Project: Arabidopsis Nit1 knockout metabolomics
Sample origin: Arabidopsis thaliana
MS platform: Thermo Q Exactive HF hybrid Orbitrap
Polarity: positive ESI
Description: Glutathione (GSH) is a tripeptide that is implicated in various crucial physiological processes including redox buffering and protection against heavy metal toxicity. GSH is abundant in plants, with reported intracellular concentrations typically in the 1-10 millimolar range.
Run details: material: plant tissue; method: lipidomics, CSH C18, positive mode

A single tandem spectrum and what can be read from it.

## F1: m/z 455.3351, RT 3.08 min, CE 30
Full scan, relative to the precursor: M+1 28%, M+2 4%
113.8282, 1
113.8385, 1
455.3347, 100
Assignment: The ion is C24H48NaO6+. This ion alone may not settle the call.
